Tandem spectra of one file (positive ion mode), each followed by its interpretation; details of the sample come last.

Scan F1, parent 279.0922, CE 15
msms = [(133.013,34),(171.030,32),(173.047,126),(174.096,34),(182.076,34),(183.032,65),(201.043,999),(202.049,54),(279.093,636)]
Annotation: Ion formula C18H16OP+; adduct and structure open. A better scan would help confirm this. Much of the strong signal is not assigned to this ion. It comes off at 13.8 min.

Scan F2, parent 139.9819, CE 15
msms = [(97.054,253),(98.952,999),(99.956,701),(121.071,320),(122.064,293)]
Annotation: Reads as inorganic or metal-containing ion. A better scan would help confirm this. Confidence 0.78. It comes off at 13.9 min.

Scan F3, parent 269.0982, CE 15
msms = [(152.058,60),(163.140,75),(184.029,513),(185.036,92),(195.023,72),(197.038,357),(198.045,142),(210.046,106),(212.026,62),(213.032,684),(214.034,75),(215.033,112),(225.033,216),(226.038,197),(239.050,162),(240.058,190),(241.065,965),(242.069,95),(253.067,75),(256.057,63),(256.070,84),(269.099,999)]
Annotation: Tentative composition C17H17OS+. A better scan would help confirm this. Much of the strong signal is not assigned to this ion. It comes off at 13.8 min.

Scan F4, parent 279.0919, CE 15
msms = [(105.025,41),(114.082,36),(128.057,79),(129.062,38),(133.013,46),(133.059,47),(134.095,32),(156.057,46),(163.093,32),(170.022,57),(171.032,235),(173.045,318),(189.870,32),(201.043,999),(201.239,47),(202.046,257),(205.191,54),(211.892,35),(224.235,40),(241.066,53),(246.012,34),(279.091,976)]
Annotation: Likely Triphenylphosphine oxide, O=P(c1ccccc1)(c1ccccc1)c1ccccc1 (C18H15OP, [M+H]+). Much of the strong signal is not assigned to this ion. It comes off at 13.8 min.

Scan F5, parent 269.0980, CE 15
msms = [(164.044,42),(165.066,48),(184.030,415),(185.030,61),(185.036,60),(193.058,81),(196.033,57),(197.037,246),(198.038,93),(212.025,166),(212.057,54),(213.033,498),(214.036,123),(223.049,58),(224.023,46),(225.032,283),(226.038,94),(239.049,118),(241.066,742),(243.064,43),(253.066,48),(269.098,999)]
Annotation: Tentative composition C17H17OS+. A better scan would help confirm this. It comes off at 13.8 min.

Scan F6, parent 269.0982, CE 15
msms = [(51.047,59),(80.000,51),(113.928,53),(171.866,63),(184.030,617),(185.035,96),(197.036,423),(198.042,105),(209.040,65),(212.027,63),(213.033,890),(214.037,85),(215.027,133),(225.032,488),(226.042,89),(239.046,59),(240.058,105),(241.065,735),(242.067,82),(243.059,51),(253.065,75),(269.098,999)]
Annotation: Tentative composition C17H17OS+. A better scan would help confirm this. Much of the strong signal is not assigned to this ion. It comes off at 13.8 min.

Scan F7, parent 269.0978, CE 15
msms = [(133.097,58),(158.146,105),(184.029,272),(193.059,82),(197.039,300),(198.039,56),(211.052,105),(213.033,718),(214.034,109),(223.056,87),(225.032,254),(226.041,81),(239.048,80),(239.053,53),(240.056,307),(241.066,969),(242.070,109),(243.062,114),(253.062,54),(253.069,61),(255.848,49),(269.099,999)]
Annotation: Tentative composition C17H17OS+. A better scan would help confirm this. It comes off at 13.8 min.

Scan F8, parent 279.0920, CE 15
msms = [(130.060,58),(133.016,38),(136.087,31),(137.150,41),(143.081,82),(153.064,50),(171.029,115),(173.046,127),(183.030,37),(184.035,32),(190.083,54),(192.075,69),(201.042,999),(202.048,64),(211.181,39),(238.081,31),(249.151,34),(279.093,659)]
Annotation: Likely Triphenylphosphine oxide, O=P(c1ccccc1)(c1ccccc1)c1ccccc1 (C18H15OP, [M+H]+). Much of the strong signal is not assigned to this ion. It comes off at 13.9 min.

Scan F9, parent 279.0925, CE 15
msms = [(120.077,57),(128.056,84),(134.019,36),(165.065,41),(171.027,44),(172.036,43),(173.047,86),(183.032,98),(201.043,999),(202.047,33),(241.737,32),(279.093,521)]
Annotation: Likely Triphenylphosphine oxide, O=P(c1ccccc1)(c1ccccc1)c1ccccc1 (C18H15OP, [M+H]+). Much of the strong signal is not assigned to this ion. It comes off at 13.8 min.

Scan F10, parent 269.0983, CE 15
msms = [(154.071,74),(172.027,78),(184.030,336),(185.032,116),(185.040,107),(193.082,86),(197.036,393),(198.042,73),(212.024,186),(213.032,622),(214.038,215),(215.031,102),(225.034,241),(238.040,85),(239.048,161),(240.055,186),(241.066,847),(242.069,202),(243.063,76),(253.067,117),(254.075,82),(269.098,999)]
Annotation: Tentative composition C17H17OS+. A better scan would help confirm this. Much of the strong signal is not assigned to this ion. It comes off at 13.9 min.

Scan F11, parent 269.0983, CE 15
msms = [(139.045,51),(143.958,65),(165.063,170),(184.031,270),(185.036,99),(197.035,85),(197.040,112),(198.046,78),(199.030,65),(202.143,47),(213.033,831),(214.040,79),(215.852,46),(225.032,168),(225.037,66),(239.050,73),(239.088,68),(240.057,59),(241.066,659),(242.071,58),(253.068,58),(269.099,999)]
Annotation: Tentative composition C17H17OS+. A better scan would help confirm this. It comes off at 13.8 min.

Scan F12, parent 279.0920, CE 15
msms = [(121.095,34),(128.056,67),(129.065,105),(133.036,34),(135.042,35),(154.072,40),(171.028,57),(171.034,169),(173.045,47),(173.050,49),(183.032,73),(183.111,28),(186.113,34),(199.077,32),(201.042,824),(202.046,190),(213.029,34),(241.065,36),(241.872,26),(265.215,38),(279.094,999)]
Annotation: Ion formula C18H16OP+; adduct and structure open. A better scan would help confirm this. It comes off at 13.9 min.

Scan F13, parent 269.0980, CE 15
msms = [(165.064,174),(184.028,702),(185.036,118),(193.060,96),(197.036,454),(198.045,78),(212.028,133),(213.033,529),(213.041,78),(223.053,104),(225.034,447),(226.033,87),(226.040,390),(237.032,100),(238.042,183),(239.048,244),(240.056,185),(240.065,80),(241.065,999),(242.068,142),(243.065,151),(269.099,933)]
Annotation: Tentative composition C17H17OS+. A better scan would help confirm this. Much of the strong signal is not assigned to this ion. It comes off at 13.8 min.

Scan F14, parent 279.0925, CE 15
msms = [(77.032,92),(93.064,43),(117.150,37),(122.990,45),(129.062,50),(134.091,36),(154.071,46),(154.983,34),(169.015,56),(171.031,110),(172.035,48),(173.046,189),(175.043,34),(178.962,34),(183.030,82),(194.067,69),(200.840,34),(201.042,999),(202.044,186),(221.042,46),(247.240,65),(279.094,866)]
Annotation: Ion formula C18H16OP+; adduct and structure open. A better scan would help confirm this. Much of the strong signal is not assigned to this ion. It comes off at 13.8 min.

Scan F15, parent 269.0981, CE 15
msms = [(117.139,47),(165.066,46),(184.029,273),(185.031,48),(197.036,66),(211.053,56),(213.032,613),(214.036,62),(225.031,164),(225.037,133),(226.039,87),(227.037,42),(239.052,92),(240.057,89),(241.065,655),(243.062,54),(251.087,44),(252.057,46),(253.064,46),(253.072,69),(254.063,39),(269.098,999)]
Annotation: Tentative composition C17H17OS+. A better scan would help confirm this. It comes off at 13.9 min.

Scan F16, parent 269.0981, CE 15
msms = [(152.055,106),(165.063,121),(184.028,110),(185.034,158),(186.037,46),(197.039,195,"C13H9S+ (loss of C4H8O)"),(208.030,51),(211.051,91),(212.024,85),(213.035,543,"C13H9OS+ (loss of C4H8)"),(215.029,72),(216.044,66),(225.036,106,"C14H9OS+ (loss of C3H8)"),(226.036,120),(226.045,68),(239.050,98,"C15H11OS+ (loss of C2H6)"),(240.060,75),(241.065,613,"C15H13OS+ (loss of C2H4)"),(242.070,120),(243.061,66),(261.172,46),(269.098,999,"C17H17OS+ precursor")]
Annotation: [M+H]+ of C17H16OS; best candidate, uncertain: 2,4-Diethyl-thioxanthen-9-one, CCc1cc(CC)c2sc3ccccc3c(=O)c2c1. A better scan would help confirm this. Confidence 0.59. It comes off at 13.9 min.
Possible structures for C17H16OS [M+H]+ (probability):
  2,4-Diethyl-thioxanthen-9-one, CCc1cc(CC)c2sc3ccccc3c(=O)c2c1 59%
  none of these 41%

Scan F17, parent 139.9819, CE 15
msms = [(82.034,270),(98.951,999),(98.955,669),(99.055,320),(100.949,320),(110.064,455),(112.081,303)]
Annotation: Reads as inorganic or metal-containing ion. A better scan would help confirm this. Confidence 0.78. It comes off at 13.9 min.

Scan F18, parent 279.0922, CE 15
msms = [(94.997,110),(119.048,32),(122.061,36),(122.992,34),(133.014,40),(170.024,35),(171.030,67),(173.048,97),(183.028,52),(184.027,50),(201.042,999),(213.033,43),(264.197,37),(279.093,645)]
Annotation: [M+H]+ of C18H15OP; best candidate, uncertain: Triphenylphosphine oxide, O=P(c1ccccc1)(c1ccccc1)c1ccccc1. Much of the strong signal is not assigned to this ion. It comes off at 13.8 min.

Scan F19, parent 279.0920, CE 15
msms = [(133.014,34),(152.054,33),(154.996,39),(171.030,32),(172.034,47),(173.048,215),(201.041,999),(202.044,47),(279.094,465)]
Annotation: [M+H]+ of C18H15OP; best candidate, uncertain: Triphenylphosphine oxide, O=P(c1ccccc1)(c1ccccc1)c1ccccc1. Much of the strong signal is not assigned to this ion. It comes off at 13.9 min.

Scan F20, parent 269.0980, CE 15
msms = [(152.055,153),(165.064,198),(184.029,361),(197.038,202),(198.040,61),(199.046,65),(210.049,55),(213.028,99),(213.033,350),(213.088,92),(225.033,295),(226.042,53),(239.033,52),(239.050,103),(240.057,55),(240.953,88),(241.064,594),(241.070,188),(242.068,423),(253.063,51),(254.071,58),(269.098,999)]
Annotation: [M+H]+ of C17H16OS; best candidate, uncertain: 2,4-Diethyl-thioxanthen-9-one, CCc1cc(CC)c2sc3ccccc3c(=O)c2c1. It comes off at 13.9 min.

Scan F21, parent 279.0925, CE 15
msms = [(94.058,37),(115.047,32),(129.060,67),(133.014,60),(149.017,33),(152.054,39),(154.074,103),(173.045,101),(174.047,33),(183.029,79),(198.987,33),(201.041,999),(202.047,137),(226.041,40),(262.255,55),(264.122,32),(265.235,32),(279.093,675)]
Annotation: [M+H]+ of C18H15OP; best candidate, uncertain: Triphenylphosphine oxide, O=P(c1ccccc1)(c1ccccc1)c1ccccc1. Much of the strong signal is not assigned to this ion. It comes off at 13.9 min.

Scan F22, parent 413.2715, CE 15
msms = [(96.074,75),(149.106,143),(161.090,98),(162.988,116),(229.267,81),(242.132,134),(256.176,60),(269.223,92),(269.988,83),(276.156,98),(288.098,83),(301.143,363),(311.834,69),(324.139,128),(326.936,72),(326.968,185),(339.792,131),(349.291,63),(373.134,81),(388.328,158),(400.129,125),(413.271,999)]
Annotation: Not annotated. It comes off at 13.9 min.

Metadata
Instrument: Waters SYNAPT G2-S
